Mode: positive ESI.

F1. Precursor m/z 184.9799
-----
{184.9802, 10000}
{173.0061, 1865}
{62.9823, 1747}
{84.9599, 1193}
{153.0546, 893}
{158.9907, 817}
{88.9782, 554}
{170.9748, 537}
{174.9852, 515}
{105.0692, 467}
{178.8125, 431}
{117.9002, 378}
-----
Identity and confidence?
Formula: undetermined. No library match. Observed at 19 s.

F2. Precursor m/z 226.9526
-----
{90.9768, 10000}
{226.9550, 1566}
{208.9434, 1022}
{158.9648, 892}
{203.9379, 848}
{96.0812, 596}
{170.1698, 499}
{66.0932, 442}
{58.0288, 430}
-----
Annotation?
Reads as inorganic or metal-containing ion. Observed at 146 s.

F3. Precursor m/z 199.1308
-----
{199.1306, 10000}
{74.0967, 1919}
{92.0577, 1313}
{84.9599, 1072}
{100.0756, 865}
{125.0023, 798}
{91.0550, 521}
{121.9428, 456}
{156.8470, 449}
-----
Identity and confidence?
Formula: undetermined. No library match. Observed at 181 s.

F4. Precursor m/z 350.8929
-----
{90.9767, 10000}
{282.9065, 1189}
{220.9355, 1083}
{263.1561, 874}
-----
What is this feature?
Reads as inorganic or metal-containing ion. Observed at 188 s.

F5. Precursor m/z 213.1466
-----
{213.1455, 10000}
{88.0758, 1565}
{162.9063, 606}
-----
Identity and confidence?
Tentative composition C10H22NaO3+. A better scan would help confirm this. Observed at 213 s.

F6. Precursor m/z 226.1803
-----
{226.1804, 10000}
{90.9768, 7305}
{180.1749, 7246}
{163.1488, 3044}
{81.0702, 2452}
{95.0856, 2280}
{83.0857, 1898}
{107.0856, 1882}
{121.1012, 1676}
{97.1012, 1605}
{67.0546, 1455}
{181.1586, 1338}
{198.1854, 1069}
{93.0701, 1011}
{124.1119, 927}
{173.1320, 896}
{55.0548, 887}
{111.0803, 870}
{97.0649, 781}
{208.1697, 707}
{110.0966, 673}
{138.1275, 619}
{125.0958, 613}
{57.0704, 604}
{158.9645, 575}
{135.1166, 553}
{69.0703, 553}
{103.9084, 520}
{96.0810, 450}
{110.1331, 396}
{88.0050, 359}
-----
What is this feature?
Tentative composition C13H24NO2+. Observed at 227 s.
Peak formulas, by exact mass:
55.0548 C4H7+
57.0704 C4H9+
67.0546 C5H7+
69.0703 C5H9+
81.0702 C6H9+
83.0857 C6H11+
93.0701 C7H9+
95.0856 C7H11+
96.0810 C6H10N+
97.0649 C6H9O+
97.1012 C7H13+
107.0856 C8H11+
110.0966 C7H12N+
111.0803 C7H11O+
121.1012 C9H13+
124.1119 C8H14N+
125.0958 C8H13O+
135.1166 C10H15+
138.1275 C9H16N+
163.1488 C12H19+
173.1320 C13H17+
180.1749 C12H22N+
181.1586 C12H21O+
198.1854 C12H24NO+
208.1697 C13H22NO+
226.1804 precursor

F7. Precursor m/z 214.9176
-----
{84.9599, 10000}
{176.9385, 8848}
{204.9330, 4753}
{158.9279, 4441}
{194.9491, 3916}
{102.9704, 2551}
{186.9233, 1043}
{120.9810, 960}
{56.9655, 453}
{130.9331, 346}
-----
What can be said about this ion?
Reads as inorganic or metal-containing ion. Observed at 227 s.

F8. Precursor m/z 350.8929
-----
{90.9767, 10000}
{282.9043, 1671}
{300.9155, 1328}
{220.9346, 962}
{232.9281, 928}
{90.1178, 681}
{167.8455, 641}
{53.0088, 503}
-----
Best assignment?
Reads as inorganic or metal-containing ion. Observed at 233 s.

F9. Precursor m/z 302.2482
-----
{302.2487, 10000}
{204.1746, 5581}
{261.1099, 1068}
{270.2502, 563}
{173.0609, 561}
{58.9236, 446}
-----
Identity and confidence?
Ion C20H32NO+, likely [M+H]+ of C20H31NO; structure open. Observed at 250 s.
Peak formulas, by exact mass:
204.1746 C14H22N+
302.2487 precursor
Ranked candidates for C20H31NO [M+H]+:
OC(CCN1CCCCC1)(c1ccccc1)C1CCCCC1: 10%
not listed: 90%

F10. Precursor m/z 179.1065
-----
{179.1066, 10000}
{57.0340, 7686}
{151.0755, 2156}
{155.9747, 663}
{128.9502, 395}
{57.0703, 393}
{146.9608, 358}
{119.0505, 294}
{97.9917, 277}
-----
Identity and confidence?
Tentative composition C11H15O2+. Possibly formed in the source. Observed at 260 s.
Peak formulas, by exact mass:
57.0340 C3H5O+
57.0703 C4H9+
151.0755 C9H11O2+
179.1066 precursor

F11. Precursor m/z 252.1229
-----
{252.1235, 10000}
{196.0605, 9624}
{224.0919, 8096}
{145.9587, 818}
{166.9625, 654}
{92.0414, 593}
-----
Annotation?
Tentatively CCOC(=O)c1cc(C(=O)OCC)c(C)nc1C (C13H17NO4, [M+H]+). Observed at 260 s.
Peak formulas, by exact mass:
196.0605 C9H10NO4+
224.0919 C11H14NO4+
252.1235 precursor
Ranked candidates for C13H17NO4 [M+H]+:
CCOC(=O)c1cc(C(=O)OCC)c(C)nc1C: 55%
not listed: 45%

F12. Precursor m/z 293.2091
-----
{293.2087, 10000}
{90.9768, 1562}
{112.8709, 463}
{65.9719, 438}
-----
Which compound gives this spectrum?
Tentative composition C16H30NaO3+. This ion alone may not settle the call. Observed at 279 s.

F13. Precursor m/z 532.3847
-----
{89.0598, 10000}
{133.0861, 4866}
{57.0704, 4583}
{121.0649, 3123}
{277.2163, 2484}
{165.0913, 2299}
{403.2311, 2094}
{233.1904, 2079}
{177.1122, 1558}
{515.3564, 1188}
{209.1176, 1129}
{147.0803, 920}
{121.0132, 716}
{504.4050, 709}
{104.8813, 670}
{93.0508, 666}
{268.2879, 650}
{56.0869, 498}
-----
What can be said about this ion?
Likely CC(C)(C)CC(C)(C)c1ccc(OCCOCCOCCOCCOCCOCCOCCO)cc1 (C28H50O8, [M+NH4]+). Class: Benzene and substituted derivatives. Observed at 323 s.
Peak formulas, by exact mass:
57.0704 C4H9+ (piece *C(C)(C)C)
121.0132 C3H5O5+
121.0649 C8H9O+
147.0803 C10H11O+
165.0913 C10H13O2+
209.1176 C12H17O3+
233.1904 C16H25O+ (piece *CCOc1ccc(C(C)(C)CC(C)(C)C)cc1)
277.2163 C18H29O2+ (piece *CCOCCOc1ccc(C(C)(C)CC(C)(C)C)cc1)
403.2311 C20H35O8+ (piece *c1ccc(OCCOCCOCCOCCOCCOCCOCCO)cc1)
515.3564 C28H51O8+
Ranked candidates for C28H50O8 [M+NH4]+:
CC(C)(C)CC(C)(C)c1ccc(OCCOCCOCCOCCOCCOCCOCCO)cc1: 77%
not listed: 23%

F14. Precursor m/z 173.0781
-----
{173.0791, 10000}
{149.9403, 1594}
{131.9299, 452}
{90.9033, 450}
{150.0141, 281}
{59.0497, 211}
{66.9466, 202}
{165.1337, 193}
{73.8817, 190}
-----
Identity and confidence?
Tentative composition C6H14NaO4+. Observed at 339 s.

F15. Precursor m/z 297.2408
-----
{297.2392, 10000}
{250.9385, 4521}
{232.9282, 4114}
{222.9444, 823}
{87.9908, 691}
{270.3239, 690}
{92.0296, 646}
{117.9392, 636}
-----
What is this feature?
Reads as inorganic or metal-containing ion. A better scan would help confirm this. Observed at 354 s.

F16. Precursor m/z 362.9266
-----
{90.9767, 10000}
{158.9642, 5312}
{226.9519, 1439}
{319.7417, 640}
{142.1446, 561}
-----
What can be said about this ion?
Reads as inorganic or metal-containing ion. Observed at 380 s.

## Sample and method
Mass spectrometer: Q Exactive
Run details: run type: blank
Project: Bacteriophage
MassIVE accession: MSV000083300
